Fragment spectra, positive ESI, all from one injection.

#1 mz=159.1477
{88.9677, 4}|{90.9469, 3}|{95.0483, 6}|{95.0847, 4} (C7H11+ (CH8N2O lost))|{99.0432, 23}|{107.9494, 3}|{113.0587, 19}|{114.0540, 3}|{114.0904, 100} (C6H12NO+ (C2H7N lost))|{115.0454, 4}|{123.0793, 5}|{124.0506, 3}|{125.9601, 5}|{128.9496, 12}|{135.9442, 6}|{141.0535, 3}|{141.0897, 9}|{146.9601, 12}|{153.9547, 5}
ID: Best ion formula, uncertain: C8H19N2O+. Retention 1.0 min.

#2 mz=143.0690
{79.0173, 31} (C5H3O+ (C2H8O2 lost))|{79.0537, 9} (C6H7+ (CH2O2 + H2O lost))|{81.0693, 6} (C6H9+ (CH2O3 lost))|{83.0485, 10} (C5H7O+ (C2H4O2 lost))|{83.0849, 5}|{84.0882, 5}|{85.0641, 2}|{87.0434, 5} (C4H7O2+ (C3H4O lost))|{88.0224, 17}|{97.0640, 100} (C6H9O+ (CH2O2 lost))|{97.1004, 4}|{98.0592, 11}|{99.0433, 4} (C5H7O2+ (C2H4O lost))|{101.0588, 3}|{102.0903, 2}|{107.0845, 7}|{111.0431, 11} (C6H7O2+ (CH4O lost))|{120.0225, 5}|{125.0223, 2}|{125.0587, 7} (C7H9O2+ (H2O lost))|{125.0951, 8}|{126.0536, 2}|{126.1348, 8}|{143.0691, 25} (C7H11O3+ (precursor))
ID: C7H11O3+; most likely C7H10O3 as [M+H]+. No structure assigned. Retention 0.8 min.

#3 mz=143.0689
{79.0173, 74} (C5H3O+ (C2H8O2 lost))|{79.0537, 2}|{86.0957, 2}|{87.0434, 72} (C4H7O2+ (C3H4O lost))|{88.0224, 31}|{97.0068, 2}|{97.0275, 2}|{97.0640, 17} (C6H9O+ (CH2O2 lost))|{98.0592, 15}|{99.0432, 5} (C5H7O2+ (C2H4O lost))|{100.1112, 2}|{115.0747, 3} (C6H11O2+ (CO lost))|{120.0224, 10}|{125.0222, 3}|{125.0585, 2}|{126.0539, 3}|{143.0690, 100} (C7H11O3+ (precursor))
ID: C7H11O3+; most likely C7H10O3 as [M+H]+. No structure assigned. Retention 1.2 min.
Structure candidates for C7H10O3 [M+H]+, most likely first: 25% Glycidyl methacrylate, C=C(C)C(=O)OCC1CO1; 13% C#CCOC(=O)CC(C)O (in silico); 62% something else

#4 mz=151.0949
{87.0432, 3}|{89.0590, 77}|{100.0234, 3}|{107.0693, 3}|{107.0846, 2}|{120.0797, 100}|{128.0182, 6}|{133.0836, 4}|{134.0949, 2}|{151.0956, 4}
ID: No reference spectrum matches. No formula scored well. Low-mass fragments fit 89.0590 C4H9O2+. Possible markers: 89.0590 (polyethylene glycol unit). Retention 1.0 min.

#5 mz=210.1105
{87.0434, 18} (C4H7O2+)|{88.0750, 100} (C4H10NO+)|{105.0326, 86} (C7H5O+)|{149.0584, 70} (C9H9O2+ (C2H7NO lost))|{165.0769, 2}|{192.1000, 12} (C11H14NO2+ (H2O lost))|{210.1104, 18} (C11H16NO3+ (precursor))
ID: [M+H]+ of C11H15NO3; best candidate, uncertain: N,N-bis(2-hydroxyethyl)benzamide, O=C(c1ccccc1)N(CCO)CCO. Likely class: Benzene and substituted derivatives. Retention 1.0 min.
Structure candidates for C11H15NO3 [M+H]+, most likely first: 59% N,N-bis(2-hydroxyethyl)benzamide, O=C(c1ccccc1)N(CCO)CCO; 41% something else

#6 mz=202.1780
{86.0594, 3} (C4H8NO+)|{88.0750, 20} (C4H10NO+)|{97.1004, 8} (C7H13+)|{102.0905, 2}|{106.0854, 60} (C4H12NO2+ (C7H12 lost))|{158.0952, 2}|{202.1783, 100} (C11H24NO2+ (precursor))
ID: C11H24NO2+; most likely C11H23NO2 as [M+H]+. No structure assigned. Retention 1.0 min.

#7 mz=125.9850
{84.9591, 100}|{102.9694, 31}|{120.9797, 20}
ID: Reads as calcium adduct ion (CaC3H4NO2+). Retention 1.0 min.

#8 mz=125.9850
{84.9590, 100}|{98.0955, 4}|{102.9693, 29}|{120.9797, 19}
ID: Reads as calcium adduct ion (CaC3H4NO2+). Retention 0.9 min.

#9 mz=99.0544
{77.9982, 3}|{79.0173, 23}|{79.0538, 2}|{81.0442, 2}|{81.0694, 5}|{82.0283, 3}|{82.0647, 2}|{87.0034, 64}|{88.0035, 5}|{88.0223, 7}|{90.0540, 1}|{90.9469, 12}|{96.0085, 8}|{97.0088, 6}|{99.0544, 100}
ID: The ion is C4H7N2O+. This scan alone may not settle the call. Retention 1.0 min.

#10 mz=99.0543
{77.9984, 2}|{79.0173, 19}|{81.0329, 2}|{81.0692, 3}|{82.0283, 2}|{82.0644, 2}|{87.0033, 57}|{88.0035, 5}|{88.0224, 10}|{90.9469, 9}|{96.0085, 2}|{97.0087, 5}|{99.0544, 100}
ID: The ion is C4H7N2O+. This scan alone may not settle the call. Retention 1.1 min.

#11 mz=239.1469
{89.0590, 100} (C4H9O2+ (piece *CCOCCO))|{107.0694, 3}|{113.0587, 16} (C6H9O2+)|{133.0847, 42} (C6H13O3+ (piece *CCOCCOCCO))|{151.0951, 3}|{177.1106, 4} (C8H17O4+ (piece *CCOCCOCCOCCO))|{195.1207, 3}|{239.1469, 11} (C10H23O6+ (precursor))
ID: Likely pentaethylene glycol, OCCOCCOCCOCCOCCO (C10H22O6, [M+H]+). Likely class: Organooxygen compounds. Retention 0.7 min.
Structure candidates for C10H22O6 [M+H]+, most likely first: 89% pentaethylene glycol, OCCOCCOCCOCCOCCO; 11% something else

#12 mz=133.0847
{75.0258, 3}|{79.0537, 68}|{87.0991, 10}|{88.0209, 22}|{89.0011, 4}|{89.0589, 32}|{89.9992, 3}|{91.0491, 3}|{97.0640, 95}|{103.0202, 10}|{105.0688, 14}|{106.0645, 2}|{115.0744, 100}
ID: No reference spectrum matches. Tentative formulas, best first: C6H13O3+ (59% of fragment height). The first would be C6H12O3 as [M+H]+. Under C6H13O3+: fragments: 115.0744 C6H11O2+, 97.0640 C6H9O+, 89.0589 C4H9O2+, 79.0537 C6H7+. Losses from the precursor: H2O to 115.0744, 2 H2O to 97.0640, 3 H2O to 79.0537. Retention 0.8 min.

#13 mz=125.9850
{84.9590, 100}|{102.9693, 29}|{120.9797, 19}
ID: Reads as calcium adduct ion (CaC3H4NO2+). Retention 1.2 min.

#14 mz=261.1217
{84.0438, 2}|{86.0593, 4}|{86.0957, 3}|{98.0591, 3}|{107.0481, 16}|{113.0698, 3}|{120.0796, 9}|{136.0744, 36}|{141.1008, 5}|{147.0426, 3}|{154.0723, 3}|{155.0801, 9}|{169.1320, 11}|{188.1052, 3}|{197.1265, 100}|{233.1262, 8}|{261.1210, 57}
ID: C14H17N2O3+; most likely C14H16N2O3 as [M+H]+. No structure assigned. Retention 1.2 min.

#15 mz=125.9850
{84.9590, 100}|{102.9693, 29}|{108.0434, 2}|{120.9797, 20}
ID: Reads as calcium adduct ion (CaC3H4NO2+). Retention 1.1 min.

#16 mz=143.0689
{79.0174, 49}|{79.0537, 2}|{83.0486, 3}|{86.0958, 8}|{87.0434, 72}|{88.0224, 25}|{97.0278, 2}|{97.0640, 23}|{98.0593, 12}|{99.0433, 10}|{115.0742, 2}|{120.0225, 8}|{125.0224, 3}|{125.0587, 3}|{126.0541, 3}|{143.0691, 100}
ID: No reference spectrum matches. No formula scored well. Losses from the precursor: CH2O2 to 97.0640. Low-mass fragments fit 99.0433 C5H7O2+, 98.0593 C5H8NO+, 97.0640 C6H9O+, 87.0434 C4H7O2+. Retention 1.1 min.

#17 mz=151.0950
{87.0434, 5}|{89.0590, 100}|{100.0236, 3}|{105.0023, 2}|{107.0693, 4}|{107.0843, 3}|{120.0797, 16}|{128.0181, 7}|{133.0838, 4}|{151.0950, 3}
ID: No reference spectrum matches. Tentative formulas, best first: C6H15O4+ (45% of fragment height). The first would be C6H14O4 as [M+H]+. Under C6H15O4+: fragment formulas: 107.0693 C4H11O3+, 89.0590 C4H9O2+, 87.0434 C4H7O2+. Retention 1.1 min.

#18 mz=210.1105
{88.0749, 100} (C4H10NO+)|{105.0325, 36} (C7H5O+)|{134.0953, 4} (C9H12N+ (C2H4O3 lost))|{148.1107, 4} (C10H14N+ (CH2O3 lost))|{149.0584, 90} (C9H9O2+ (C2H7NO lost))|{165.1133, 4}|{192.0996, 3}|{192.1364, 7}|{210.1109, 17} (C11H16NO3+ (precursor))
ID: [M+H]+ of C11H15NO3; best candidate, uncertain: N,N-bis(2-hydroxyethyl)benzamide, O=C(c1ccccc1)N(CCO)CCO. Likely class: Benzene and substituted derivatives. Retention 1.2 min.
Structure candidates for C11H15NO3 [M+H]+, most likely first: 59% N,N-bis(2-hydroxyethyl)benzamide, O=C(c1ccccc1)N(CCO)CCO; 41% something else

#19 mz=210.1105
{87.0434, 3}|{88.0750, 100} (C4H10NO+)|{105.0325, 63} (C7H5O+)|{149.0584, 78} (C9H9O2+ (C2H7NO lost))|{192.1000, 6} (C11H14NO2+ (H2O lost))|{210.1105, 15} (C11H16NO3+ (precursor))
ID: [M+H]+ of C11H15NO3; best candidate, uncertain: N,N-bis(2-hydroxyethyl)benzamide, O=C(c1ccccc1)N(CCO)CCO. Likely class: Benzene and substituted derivatives. Retention 1.2 min.
Structure candidates for C11H15NO3 [M+H]+, most likely first: 60% N,N-bis(2-hydroxyethyl)benzamide, O=C(c1ccccc1)N(CCO)CCO; 40% something else

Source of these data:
Organism: Homo sapiens
Mass spectrometer: Q Exactive
This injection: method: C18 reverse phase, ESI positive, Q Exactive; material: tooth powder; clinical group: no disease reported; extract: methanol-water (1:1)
Project: phase2 1000 teeth
